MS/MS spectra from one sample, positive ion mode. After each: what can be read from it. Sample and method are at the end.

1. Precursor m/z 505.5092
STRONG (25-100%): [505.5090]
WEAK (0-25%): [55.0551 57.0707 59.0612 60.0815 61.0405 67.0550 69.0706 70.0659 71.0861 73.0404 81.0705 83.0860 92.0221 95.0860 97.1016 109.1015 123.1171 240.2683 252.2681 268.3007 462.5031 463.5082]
By mass alone: 123.1171 C9H15+, 109.1015 C8H13+, 97.1016 C7H13+, 95.0860 C7H11+, 83.0860 C6H11+, 81.0705 C6H9+, 71.0861 C5H11+. tR 989 s.

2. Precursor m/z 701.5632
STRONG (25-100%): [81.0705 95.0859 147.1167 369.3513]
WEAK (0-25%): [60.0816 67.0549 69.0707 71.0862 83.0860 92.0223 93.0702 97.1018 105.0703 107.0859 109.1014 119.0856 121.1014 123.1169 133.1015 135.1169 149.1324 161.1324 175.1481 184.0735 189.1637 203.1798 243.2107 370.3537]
By mass alone: 135.1169 C10H15+, 133.1015 C10H13+, 123.1169 C9H15+, 121.1014 C9H13+, 119.0856 C9H11+, 109.1014 C8H13+, 107.0859 C8H11+, 105.0703 C8H9+, 97.1018 C7H13+, 95.0859 C7H11+, 93.0702 C7H9+, 83.0860 C6H11+, 81.0705 C6H9+, 71.0862 C5H11+, 67.0549 C5H7+. tR 1043 s.

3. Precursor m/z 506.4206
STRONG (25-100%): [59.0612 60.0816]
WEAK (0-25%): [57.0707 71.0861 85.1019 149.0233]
Tentative composition C31H56NO4+. The call may need more than this one scan. tR 1255 s.
Peak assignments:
  71.0861 = C5H11+
  85.1019 = C6H13+
  149.0233 = C8H5O3+

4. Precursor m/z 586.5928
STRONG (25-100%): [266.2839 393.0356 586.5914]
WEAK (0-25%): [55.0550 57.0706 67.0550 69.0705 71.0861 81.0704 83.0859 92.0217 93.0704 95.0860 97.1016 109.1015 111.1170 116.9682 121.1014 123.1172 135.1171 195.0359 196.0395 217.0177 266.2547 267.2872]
By mass alone: 109.1015 C8H13+, 97.1016 C7H13+, 95.0860 C7H11+, 83.0859 C6H11+, 81.0704 C6H9+, 69.0705 C5H9+. tR 1016 s.

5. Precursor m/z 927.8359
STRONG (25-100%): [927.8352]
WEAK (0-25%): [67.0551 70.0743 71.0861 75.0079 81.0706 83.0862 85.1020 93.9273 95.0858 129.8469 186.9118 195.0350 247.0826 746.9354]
Tentative composition C60H111O6+. This scan alone may not settle the call. tR 1195 s.
Peak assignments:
  67.0551 = C5H7+
  71.0861 = C5H11+
  75.0079 = C2H3O3+
  81.0706 = C6H9+
  83.0862 = C6H11+
  85.1020 = C6H13+
  95.0858 = C7H11+
  927.8352 = C60H111O6+ (precursor)
Chance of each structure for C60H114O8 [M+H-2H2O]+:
  Sorbitan tristearate, CCCCCCCCCCCCCCCCCC(=O)OCC(OC(=O)CCCCCCCCCCCCCCCCC)C1OCC(O)C1OC(=O)CCCCCCCCCCCCCCCCC (0.14)
  none of these (0.86)

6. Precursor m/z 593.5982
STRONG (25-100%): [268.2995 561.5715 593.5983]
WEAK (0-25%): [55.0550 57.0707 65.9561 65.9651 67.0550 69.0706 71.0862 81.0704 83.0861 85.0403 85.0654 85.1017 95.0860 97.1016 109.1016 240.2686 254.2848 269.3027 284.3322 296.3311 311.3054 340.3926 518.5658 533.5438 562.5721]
Tentative composition C38H77N2O2+. tR 1059 s.

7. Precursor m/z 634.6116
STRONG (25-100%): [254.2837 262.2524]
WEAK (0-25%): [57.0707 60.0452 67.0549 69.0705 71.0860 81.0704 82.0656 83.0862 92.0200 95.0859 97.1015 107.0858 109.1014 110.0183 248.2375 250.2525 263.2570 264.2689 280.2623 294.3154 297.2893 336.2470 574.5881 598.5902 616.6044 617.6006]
The ion is C41H80NO3+. tR 991 s.

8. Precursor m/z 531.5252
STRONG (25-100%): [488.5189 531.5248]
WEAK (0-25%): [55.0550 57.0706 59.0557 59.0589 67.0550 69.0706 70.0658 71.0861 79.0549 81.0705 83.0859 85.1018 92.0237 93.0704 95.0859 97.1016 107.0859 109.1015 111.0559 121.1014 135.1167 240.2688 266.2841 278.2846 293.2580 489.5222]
Tentative formulas, best first: C35H67N2O+ (65% of fragment height). By mass alone: 135.1167 C10H15+, 121.1014 C9H13+, 111.0559 C5H7N2O+, 109.1015 C8H13+, 107.0859 C8H11+, 97.1016 C7H13+, 95.0859 C7H11+, 93.0704 C7H9+, 85.1018 C6H13+, 83.0859 C6H11+, 81.0705 C6H9+, 79.0549 C6H7+, 71.0861 C5H11+, 70.0658 C4H8N+. Often a marker: 70.0658 (proline immonium); isomers are possible. tR 988 s.

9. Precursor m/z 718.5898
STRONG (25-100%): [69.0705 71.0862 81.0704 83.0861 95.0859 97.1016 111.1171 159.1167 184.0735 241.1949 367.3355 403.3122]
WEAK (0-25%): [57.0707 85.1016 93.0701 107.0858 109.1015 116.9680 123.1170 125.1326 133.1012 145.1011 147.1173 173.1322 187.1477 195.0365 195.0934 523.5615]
By mass alone: 147.1173 C11H15+, 133.1012 C10H13+, 125.1326 C9H17+, 123.1170 C9H15+, 111.1171 C8H15+, 109.1015 C8H13+, 107.0858 C8H11+, 97.1016 C7H13+, 95.0859 C7H11+, 93.0701 C7H9+, 85.1016 C6H13+, 83.0861 C6H11+, 81.0704 C6H9+, 71.0862 C5H11+, 69.0705 C5H9+. tR 1092 s.

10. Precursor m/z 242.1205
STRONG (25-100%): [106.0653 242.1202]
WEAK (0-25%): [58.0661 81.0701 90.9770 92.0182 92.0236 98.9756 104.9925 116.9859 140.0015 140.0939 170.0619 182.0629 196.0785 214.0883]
Losses from the precursor: C2H6O to 196.0785. By mass alone: 106.0653 C7H8N+. tR 1299 s.

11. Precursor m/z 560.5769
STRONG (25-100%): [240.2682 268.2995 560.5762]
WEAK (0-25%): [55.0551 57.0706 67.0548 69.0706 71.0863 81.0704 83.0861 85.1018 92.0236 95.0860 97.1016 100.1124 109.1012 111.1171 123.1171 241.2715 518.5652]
By mass alone: 109.1012 C8H13+, 100.1124 C6H14N+, 97.1016 C7H13+, 95.0860 C7H11+, 83.0861 C6H11+, 81.0704 C6H9+, 69.0706 C5H9+. tR 1037 s.

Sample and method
Organism: Homo sapiens
MS platform: Q-Exactive MS
Study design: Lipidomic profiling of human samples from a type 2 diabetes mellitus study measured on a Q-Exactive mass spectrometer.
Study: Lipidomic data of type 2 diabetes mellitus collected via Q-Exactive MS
